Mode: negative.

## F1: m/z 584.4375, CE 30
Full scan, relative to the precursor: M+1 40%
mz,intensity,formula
64.9236,1,
64.9390,4,
65.0503,1,
78.9594,1,
79.9577,1,
80.9654,2,HO3S-
96.9700,1,
159.0849,3,C8H15OS-
251.2016,2,C16H27O2-
252.2069,1,
305.1765,3,C18H25O4-
452.2061,1,
566.2931,1,
584.4384,100,precursor
Best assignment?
Likely formula C33H65NO6S ([M-H-H2O]-, ion C33H62NO5S-). Likely class: Fatty Acyls. Another ion of the same compound would help confirm this. Estimated probability 0.83. Eluted at 7.0 min.

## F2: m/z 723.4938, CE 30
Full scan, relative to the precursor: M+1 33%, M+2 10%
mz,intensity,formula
96.9604,1,
116.9288,1,
152.9959,2,
241.2188,1,C15H29O2-
242.2214,1,
255.2332,1,C16H31O2-
256.2369,1,
269.2494,1,C17H33O2-
277.2180,2,C18H29O2-
279.2337,13,C18H31O2-
280.2368,2,
281.2486,1,C18H33O2-
283.2634,1,
677.4700,1,
723.4935,100,precursor
Identity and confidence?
Tentatively the lipid PA 36:1 (C39H75O8P, [M+Na-2H]-). Another ion of the same compound would help confirm this. Estimated probability 0.70. Eluted at 7.0 min.

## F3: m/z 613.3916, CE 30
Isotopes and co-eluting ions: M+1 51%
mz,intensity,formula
273.0776,4,C15H13O5-
381.2079,16,C24H29O4-
382.2114,2,
409.2030,43,C25H29O5-
410.2070,6,
477.2656,5,C30H37O5-
613.3906,100,precursor
Best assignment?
Best ion formula, uncertain: C40H53O5-. Estimated probability 0.66. Eluted at 7.1 min.

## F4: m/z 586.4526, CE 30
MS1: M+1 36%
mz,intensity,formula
80.9654,2,HO3S-
255.2336,2,C16H31O2-
294.2438,1,C18H32NO2-
333.2105,1,C17H33O4S-
350.2386,1,C17H36NO4S-
419.0541,1,
504.4428,1,C32H58NO3- (CH6O2S lost)
505.4476,1,
541.2537,1,
586.4526,100,precursor
What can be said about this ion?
Best ion formula, uncertain: C33H64NO5S-. Estimated probability 0.51. Eluted at 7.1 min.
Candidates for C33H65NO5S [M-H]-, with the chance of each: CCCCCCC=CCCCCCCCC(=O)NC(CS(=O)(=O)O)C(O)CCCCCCCCCCCCCC (0.20) | CCCC=CCCCCCCCC(=O)NC(CS(=O)(=O)O)C(O)CCCCCCCCCCCCCCCCC (0.04) | not listed (0.76)

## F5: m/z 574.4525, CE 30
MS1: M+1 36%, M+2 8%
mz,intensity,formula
63.9409,51,
64.0520,51,
96.9603,4,HO4S-
197.1924,4,C13H25O-
243.1972,100,C14H27O3-
253.2179,5,C16H29O2-
257.2132,6,C15H29O3-
271.0605,5,
333.2124,19,C17H33O4S-
334.2125,5,
407.1859,8,
425.1999,4,
441.1924,5,
444.0902,7,
515.4167,25,C30H59O4S- (C2H5NO lost)
516.4156,5,
533.4248,5,C30H61O5S- (C2H3N lost)
Which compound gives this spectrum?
Best ion formula, uncertain: C32H64NO5S-. Estimated probability 0.65. Eluted at 7.1 min.

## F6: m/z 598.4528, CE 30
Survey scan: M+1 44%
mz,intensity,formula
79.9576,1,
80.9655,2,HO3S-
116.9289,1,
396.1917,1,
598.4532,100,precursor
Identity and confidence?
Best ion formula, uncertain: C34H64NO5S-. Estimated probability 0.54. Eluted at 7.1 min.
Candidates for C34H65NO5S [M-H]-, with the chance of each: N-(3E-hexadecenoyl)-deoxysphing-4-enine-1-sulfonate, CCCCCCCCCCCCC=CCC(=O)NC(CS(=O)(=O)O)C(O)C=CCCCCCCCCCCCCC (0.28) | not listed (0.72)

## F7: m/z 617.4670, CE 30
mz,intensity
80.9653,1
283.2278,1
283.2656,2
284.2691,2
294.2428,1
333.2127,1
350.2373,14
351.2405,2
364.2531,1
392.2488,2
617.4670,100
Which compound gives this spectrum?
Likely formula C34H67NO6S ([M-H]-, ion C34H66NO6S-). Likely class: Fatty Acyls. The selected precursor is its M+1 isotope peak. Estimated probability 0.83. Eluted at 7.1 min.

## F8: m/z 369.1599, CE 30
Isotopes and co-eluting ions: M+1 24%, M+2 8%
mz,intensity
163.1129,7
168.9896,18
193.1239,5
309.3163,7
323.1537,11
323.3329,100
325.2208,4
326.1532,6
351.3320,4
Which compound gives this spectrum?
Precursor loses CH2O2 to 323.1537. Eluted at 7.1 min.

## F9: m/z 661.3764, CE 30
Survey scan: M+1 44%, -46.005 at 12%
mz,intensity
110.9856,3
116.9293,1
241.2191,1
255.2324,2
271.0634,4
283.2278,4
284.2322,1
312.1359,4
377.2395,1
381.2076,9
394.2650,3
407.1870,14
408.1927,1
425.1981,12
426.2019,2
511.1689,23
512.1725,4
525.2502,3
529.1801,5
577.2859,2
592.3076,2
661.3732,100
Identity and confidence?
Best ion formula, uncertain: C40H53O8-. Eluted at 7.1 min.

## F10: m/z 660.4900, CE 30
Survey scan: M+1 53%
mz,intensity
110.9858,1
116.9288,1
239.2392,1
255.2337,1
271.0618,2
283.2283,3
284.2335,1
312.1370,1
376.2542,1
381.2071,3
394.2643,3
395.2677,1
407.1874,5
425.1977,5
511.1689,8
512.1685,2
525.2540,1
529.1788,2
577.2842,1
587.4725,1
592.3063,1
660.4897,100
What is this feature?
Best ion formula, uncertain: C36H70NO7S-. Another ion of the same compound would help confirm this. Eluted at 7.1 min.

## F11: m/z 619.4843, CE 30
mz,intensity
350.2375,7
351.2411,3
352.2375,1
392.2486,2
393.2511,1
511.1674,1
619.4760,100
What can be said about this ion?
Likely formula C34H69NO6S ([M-H]-, ion C34H68NO6S-). The selected precursor is its M+1 isotope peak. Estimated probability 0.76. Eluted at 7.1 min.

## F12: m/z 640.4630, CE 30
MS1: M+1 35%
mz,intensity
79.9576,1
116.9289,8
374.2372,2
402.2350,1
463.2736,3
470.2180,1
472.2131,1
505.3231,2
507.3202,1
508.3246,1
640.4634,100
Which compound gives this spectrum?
The ion is C34H67NNaO6S-. Another ion of the same compound would help confirm this. Eluted at 7.2 min.

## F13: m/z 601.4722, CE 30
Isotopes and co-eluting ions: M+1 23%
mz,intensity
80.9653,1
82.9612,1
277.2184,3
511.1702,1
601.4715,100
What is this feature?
Likely formula C34H67NO5S ([M-H]-, ion C34H66NO5S-). Likely class: Fatty Acyls. The selected precursor is its M+1 isotope peak. Estimated probability 0.90. Eluted at 7.2 min.

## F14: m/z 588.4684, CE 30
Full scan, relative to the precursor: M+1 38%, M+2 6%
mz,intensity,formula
80.9654,1,HO3S-
255.2330,1,C16H31O2-
542.2565,1,
588.4679,100,precursor
Identity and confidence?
Best ion formula, uncertain: C33H66NO5S-. Estimated probability 0.58. Eluted at 7.2 min.

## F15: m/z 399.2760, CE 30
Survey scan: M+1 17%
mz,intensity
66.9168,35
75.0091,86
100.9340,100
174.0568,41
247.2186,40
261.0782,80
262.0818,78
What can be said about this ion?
Best ion formula, uncertain: C22H39O6-. Eluted at 7.2 min.

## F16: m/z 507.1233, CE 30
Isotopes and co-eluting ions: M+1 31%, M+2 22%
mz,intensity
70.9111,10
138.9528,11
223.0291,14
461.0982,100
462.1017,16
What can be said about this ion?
Formula candidates: C27H19ClF3N4O- (58% of fragment height). Eluted at 7.2 min.

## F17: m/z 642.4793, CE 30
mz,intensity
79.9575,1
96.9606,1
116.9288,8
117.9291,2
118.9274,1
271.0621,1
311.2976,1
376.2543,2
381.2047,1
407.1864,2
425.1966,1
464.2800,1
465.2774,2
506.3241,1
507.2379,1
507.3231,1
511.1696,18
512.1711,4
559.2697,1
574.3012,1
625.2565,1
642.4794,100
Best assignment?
Best ion formula, uncertain: C36H68NO6S-. The spectrum may be mixed. Eluted at 7.3 min.

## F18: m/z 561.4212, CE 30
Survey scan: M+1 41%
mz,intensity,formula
227.2022,100,C14H27O2-
228.2055,14,
241.2182,10,C15H29O2-
333.2114,22,C17H33O4S-
383.1221,10,
What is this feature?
Best ion formula, uncertain: C31H61O6S-. Estimated probability 0.61. Eluted at 7.3 min.

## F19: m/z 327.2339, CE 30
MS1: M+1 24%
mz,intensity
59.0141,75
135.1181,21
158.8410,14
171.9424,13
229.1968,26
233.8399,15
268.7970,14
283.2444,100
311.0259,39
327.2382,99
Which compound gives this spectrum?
Precursor loses CO2 to 283.2444. Eluted at 7.3 min.

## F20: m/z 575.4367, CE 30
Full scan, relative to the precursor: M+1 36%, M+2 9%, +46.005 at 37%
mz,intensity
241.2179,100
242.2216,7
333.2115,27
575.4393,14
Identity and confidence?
Formula candidates: C32H63O6S- (74% of fragment height); C34H60N2O3P- (74% of fragment height). Under C32H63O6S-: fragment formulas: 333.2115 C17H33O4S-, 241.2179 C15H29O2-. Eluted at 7.4 min.

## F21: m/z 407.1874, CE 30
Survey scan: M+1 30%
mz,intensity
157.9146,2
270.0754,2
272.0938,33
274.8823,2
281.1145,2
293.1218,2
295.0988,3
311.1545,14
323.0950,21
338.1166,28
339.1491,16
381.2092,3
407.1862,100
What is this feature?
Likely formula C25H28O5 ([M-H]-, ion C25H27O5-). Eluted at 7.4 min.

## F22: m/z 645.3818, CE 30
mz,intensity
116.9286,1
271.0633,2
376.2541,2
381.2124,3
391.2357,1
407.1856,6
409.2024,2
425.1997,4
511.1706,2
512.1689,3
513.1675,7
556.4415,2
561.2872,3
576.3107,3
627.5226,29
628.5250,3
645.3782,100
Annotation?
Best ion formula, uncertain: C40H53O7-. Another ion of the same compound would help confirm this. The spectrum may be mixed. Eluted at 7.4 min.

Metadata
Acquired on: Thermo Orbitrap Exploris 120
Treatment: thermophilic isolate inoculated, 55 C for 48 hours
Method: negative ion mode
Group: thermophile
Material: sterilized milk culture
Strain: isolate CR2
Sample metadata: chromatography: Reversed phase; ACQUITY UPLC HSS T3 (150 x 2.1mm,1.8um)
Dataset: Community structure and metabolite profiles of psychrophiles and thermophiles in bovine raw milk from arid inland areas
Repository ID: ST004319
